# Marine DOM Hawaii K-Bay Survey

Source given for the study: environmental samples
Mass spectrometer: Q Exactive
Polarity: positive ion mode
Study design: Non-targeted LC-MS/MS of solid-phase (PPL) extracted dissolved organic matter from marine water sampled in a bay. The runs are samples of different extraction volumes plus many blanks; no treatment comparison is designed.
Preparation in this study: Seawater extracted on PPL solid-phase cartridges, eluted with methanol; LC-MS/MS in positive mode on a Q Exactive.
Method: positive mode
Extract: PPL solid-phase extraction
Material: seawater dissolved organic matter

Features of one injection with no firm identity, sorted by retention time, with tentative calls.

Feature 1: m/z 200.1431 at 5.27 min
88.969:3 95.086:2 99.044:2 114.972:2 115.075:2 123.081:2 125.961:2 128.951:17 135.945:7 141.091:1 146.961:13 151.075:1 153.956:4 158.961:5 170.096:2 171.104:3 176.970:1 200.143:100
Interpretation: Reads as inorganic or metal-containing ion.

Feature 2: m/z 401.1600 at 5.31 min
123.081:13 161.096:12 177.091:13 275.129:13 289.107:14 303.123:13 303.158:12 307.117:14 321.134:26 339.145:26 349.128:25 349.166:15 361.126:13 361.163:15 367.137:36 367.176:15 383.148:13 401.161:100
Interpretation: By mass alone: 123.081 C8H11O+. Formula: undetermined. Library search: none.

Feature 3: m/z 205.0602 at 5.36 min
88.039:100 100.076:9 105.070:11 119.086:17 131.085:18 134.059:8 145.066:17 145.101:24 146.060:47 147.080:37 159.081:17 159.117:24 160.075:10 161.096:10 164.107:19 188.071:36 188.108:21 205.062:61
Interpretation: By mass alone: 105.070 C8H9+, 88.039 C3H6NO2+. Formula: undetermined. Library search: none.

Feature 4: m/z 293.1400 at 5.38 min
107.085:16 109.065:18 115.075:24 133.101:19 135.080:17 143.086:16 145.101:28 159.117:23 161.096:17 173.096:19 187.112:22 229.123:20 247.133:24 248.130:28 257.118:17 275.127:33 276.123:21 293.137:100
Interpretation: Ion formula probably C16H21O5+. This scan alone may not settle the call.
Chance of each structure for C16H20O5 [M+H]+: CC1C2(C)C(=O)OCC2(C)C23CC4OC4(C)C12CC(=O)O3: 0.13 | CC12OC3C4(C)C(=O)CCC4(C)C4(CC1O)OC(=O)CC324: 0.06 | not listed: 0.81
Peak assignments: 293.137 C16H21O5+ precursor | 275.127 C16H19O4+ loss of H2O | 257.118 C16H17O3+ loss of 2 H2O | 247.133 C15H19O3+ loss of CH2O2 | 229.123 C15H17O2+ loss of CH2O2 + H2O | 187.112 C13H15O+ | 173.096 C12H13O+ | 161.096 C11H13O+ | 159.117 C12H15+ | 145.101 C11H13+ | 143.086 C11H11+ | 135.080 C9H11O+ | 133.101 C10H13+ | 115.075 C6H11O2+ | 109.065 C7H9O+ | 107.085 C8H11+

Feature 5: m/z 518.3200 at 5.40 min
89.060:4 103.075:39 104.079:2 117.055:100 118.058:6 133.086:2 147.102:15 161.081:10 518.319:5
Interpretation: [M+NH4]+ of C22H44O12; best candidate, uncertain: COCCOCCOCCOCCOCCOCCOCCOCCOCCOCC(=O)OC. Class: Carboxylic acids and derivatives.
Chance of each structure for C22H44O12 [M+NH4]+: COCCOCCOCCOCCOCCOCCOCCOCCOCCOCC(=O)OC: 0.64 | COCCOCCOCCOCCOCCOCCOCCOCCOCCOCCC(=O)O: 0.14 | not listed: 0.22
Peak assignments: 518.319 C22H48NO12+ precursor | 161.081 C7H13O4+ | 147.102 C7H15O3+ | 117.055 C5H9O3+ | 103.075 C5H11O2+ | 89.060 C4H9O2+

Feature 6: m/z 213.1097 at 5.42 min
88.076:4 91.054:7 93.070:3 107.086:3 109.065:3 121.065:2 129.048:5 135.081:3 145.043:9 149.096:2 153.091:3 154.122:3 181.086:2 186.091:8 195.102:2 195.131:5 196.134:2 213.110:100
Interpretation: By mass alone: 88.076 C4H10NO+. Formula: undetermined. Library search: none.

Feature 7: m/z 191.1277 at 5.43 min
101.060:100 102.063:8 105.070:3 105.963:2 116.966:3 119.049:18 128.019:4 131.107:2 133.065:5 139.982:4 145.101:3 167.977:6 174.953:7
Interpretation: Ion C9H19O4+, likely [M+H]+ of C9H18O4; structure open.
Chance of each structure for C9H18O4 [M+H]+: 1-(1-methoxypropan-2-yloxy)propan-2-yl acetate, COCC(C)OCC(C)OC(C)=O: 0.16 | not listed: 0.84
Peak assignments: 101.060 C5H9O2+ loss of C4H10O2

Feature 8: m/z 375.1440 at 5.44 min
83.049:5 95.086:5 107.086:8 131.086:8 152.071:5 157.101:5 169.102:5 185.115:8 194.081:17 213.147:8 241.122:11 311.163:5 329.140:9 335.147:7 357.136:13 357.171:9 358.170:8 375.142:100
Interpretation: Ion C20H23O7+, likely [M+H]+ of C20H22O7; structure open.
Chance of each structure for C20H22O7 [M+H]+: Saudin, CC1C(=O)OC23CCC4(C)C(=O)OCC45OC(c4ccoc4)(CC1C25C)O3: 0.29 | not listed: 0.71
Peak assignments: 375.142 C20H23O7+ precursor | 357.136 C20H21O6+ loss of H2O | 329.140 C19H21O5+ loss of CH2O2 | 241.122 C16H17O2+ | 169.102 C13H13+ | 157.101 C12H13+ | 131.086 C10H11+ | 107.086 C8H11+ | 95.086 C7H11+ | 83.049 C5H7O+

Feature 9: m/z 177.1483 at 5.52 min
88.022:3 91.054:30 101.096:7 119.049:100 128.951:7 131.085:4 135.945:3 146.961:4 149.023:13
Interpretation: Ion formula probably C9H21O3+. The call may need more than this one scan. Some main peaks are unassigned, so the spectrum may be mixed.

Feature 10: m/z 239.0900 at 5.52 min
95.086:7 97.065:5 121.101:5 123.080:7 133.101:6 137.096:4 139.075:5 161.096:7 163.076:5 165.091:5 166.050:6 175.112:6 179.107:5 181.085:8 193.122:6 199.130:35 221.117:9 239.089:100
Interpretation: Precursor loses C2H2O3 to 165.091. By mass alone: 133.101 C10H13+, 121.101 C9H13+, 95.086 C7H11+. Formula: undetermined. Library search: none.

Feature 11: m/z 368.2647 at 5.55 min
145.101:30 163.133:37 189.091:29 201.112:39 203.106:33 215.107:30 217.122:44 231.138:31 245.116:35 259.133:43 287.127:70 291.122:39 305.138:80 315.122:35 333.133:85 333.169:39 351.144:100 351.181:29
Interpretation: By mass alone: 163.133 C8H19O3+, 145.101 C11H13+. Formula: undetermined. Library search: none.

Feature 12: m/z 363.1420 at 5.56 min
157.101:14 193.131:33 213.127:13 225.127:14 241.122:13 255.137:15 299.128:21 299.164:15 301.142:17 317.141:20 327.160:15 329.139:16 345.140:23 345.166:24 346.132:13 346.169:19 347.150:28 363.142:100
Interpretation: Ion formula probably C19H23O7+. This scan alone may not settle the call.
Peak assignments: 363.142 C19H23O7+ precursor | 301.142 C18H21O4+ loss of CH2O3 | 299.128 C18H19O4+ loss of CH2O2 + H2O | 255.137 C17H19O2+ | 241.122 C16H17O2+ | 225.127 C16H17O+ | 213.127 C15H17O+ | 157.101 C12H13+

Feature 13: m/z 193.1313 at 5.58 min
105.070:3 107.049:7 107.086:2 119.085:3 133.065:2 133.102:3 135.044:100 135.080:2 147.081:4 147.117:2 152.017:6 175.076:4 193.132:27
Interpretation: Ion formula probably C9H18N2NaO+. This ion alone may not settle the call. Some main peaks are unassigned, so the spectrum may be mixed.

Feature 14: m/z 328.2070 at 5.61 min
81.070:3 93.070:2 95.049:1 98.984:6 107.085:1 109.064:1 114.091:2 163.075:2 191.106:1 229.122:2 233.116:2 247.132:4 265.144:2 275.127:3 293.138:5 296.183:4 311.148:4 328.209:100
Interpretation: By mass alone: 107.085 C8H11+, 93.070 C7H9+, 81.070 C6H9+. Formula: undetermined. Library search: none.

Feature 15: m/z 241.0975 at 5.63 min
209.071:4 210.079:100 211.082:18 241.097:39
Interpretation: Ion C14H13N2O2+, likely [M+H]+ of C14H12N2O2; structure open.
Peak assignments: 241.097 C14H13N2O2+ precursor | 210.079 C13H10N2O+•

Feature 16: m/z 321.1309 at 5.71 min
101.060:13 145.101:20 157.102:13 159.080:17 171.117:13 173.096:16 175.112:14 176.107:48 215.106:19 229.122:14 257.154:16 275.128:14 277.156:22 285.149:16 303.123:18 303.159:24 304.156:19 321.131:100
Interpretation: By mass alone: 171.117 C13H15+, 157.102 C12H13+, 145.101 C11H13+. Formula: undetermined. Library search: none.

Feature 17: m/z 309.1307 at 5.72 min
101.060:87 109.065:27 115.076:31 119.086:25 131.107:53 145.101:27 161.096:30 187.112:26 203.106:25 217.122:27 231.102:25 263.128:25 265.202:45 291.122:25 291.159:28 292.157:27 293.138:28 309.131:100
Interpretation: Ion formula probably C14H22NaO6+.
Peak assignments: 309.131 C14H22NaO6+ precursor | 291.122 C14H20NaO5+ loss of H2O | 231.102 C14H15O3+ loss of H7NaO3 | 217.122 C14H17O2+ loss of H5NaO4 | 203.106 C13H15O2+ | 187.112 C13H15O+ | 161.096 C11H13O+ | 145.101 C11H13+ | 131.107 C7H15O2+ | 119.086 C9H11+ | 115.076 C6H11O2+ | 109.065 C7H9O+ | 101.060 C5H9O2+

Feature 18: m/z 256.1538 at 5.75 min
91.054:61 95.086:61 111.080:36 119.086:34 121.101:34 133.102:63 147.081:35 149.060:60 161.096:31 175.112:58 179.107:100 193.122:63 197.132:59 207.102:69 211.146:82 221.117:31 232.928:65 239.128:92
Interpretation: Ion formula probably C13H22NO4+.
Chance of each structure for C13H18O4 [M+NH4]+: CC12CCC3C(C1)C(C(=O)O2)C(=O)OC3(C)C: 0.13 | not listed: 0.87
Peak assignments: 239.128 C13H19O4+ loss of NH3 | 221.117 C13H17O3+ loss of H2O + NH3 | 207.102 C12H15O3+ loss of CH7NO | 193.122 C12H17O2+ loss of CH5NO2 | 179.107 C11H15O2+ loss of C2H7NO2 | 175.112 C12H15O+ loss of CH7NO3 | 161.096 C11H13O+ loss of C2H9NO3 | 147.081 C10H11O+ | 133.102 C10H13+ | 121.101 C9H13+ | 119.086 C9H11+ | 111.080 C7H11O+ | 95.086 C7H11+ | 91.054 C7H7+

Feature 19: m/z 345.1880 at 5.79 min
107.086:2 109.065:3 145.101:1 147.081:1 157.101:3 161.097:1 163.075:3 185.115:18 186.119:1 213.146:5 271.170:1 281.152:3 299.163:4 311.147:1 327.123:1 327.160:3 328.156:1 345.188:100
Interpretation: Ion formula probably C15H30NaO7+. This ion alone may not settle the call.
Peak assignments: 345.188 C15H30NaO7+ precursor | 213.146 C10H22NaO3+ | 185.115 C8H18NaO3+ | 163.075 C10H11O2+ | 161.097 C11H13O+ | 157.101 C12H13+ | 147.081 C10H11O+ | 145.101 C11H13+ | 109.065 C7H9O+ | 107.086 C8H11+

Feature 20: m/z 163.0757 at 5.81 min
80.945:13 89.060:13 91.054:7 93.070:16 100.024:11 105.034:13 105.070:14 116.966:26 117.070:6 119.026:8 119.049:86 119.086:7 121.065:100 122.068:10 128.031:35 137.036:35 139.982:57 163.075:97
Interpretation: Ion C10H11O2+, likely [M+H]+ of C10H10O2; structure open.
Peak assignments: 163.075 C10H11O2+ precursor | 121.065 C8H9O+ loss of C2H2O | 119.086 C9H11+ loss of CO2 | 119.049 C8H7O+ loss of C2H4O | 117.070 C9H9+ loss of CH2O2 | 105.070 C8H9+ loss of C2H2O2 | 105.034 C7H5O+ loss of C3H6O | 93.070 C7H9+ loss of C3H2O2 | 91.054 C7H7+ loss of C3H4O2

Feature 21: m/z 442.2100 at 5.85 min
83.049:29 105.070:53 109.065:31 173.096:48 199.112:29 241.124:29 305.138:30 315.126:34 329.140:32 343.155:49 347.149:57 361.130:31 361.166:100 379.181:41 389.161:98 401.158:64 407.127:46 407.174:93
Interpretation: Precursor loses H2O + NH3 to 407.174. By mass alone: 105.070 C8H9+. Formula: undetermined. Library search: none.

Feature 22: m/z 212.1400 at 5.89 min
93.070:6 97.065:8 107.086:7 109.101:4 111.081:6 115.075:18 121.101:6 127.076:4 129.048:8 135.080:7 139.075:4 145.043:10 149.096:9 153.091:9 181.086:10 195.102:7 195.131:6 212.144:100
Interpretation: By mass alone: 121.101 C9H13+, 109.101 C8H13+, 107.086 C8H11+, 93.070 C7H9+. Formula: undetermined. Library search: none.

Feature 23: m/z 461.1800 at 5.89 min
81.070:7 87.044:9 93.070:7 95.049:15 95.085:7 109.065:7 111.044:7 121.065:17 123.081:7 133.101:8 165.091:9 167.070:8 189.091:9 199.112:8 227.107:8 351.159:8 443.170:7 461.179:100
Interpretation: Ion formula probably C24H29O9+.
Peak assignments: 461.179 C24H29O9+ precursor | 443.170 C24H27O8+ loss of H2O | 351.159 C22H23O4+ | 227.107 C15H15O2+ | 199.112 C14H15O+ | 189.091 C12H13O2+ | 167.070 C9H11O3+ | 165.091 C10H13O2+ | 133.101 C10H13+ | 123.081 C8H11O+ | 121.065 C8H9O+ | 111.044 C6H7O2+ | 109.065 C7H9O+ | 95.085 C7H11+ | 95.049 C6H7O+ | 93.070 C7H9+ | 87.044 C4H7O2+ | 81.070 C6H9+

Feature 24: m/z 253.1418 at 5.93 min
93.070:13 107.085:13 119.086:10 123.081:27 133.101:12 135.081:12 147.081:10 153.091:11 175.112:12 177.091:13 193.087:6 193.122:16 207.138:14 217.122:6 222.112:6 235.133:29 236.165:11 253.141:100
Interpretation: Precursor loses H2O to 235.133. By mass alone: 133.101 C10H13+, 119.086 C9H11+, 107.085 C8H11+, 93.070 C7H9+. Formula: undetermined. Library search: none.

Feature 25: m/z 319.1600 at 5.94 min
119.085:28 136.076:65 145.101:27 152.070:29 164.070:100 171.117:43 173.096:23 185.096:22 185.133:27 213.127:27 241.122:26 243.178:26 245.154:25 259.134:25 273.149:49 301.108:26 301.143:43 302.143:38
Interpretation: By mass alone: 119.085 C9H11+. Formula: undetermined. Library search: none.
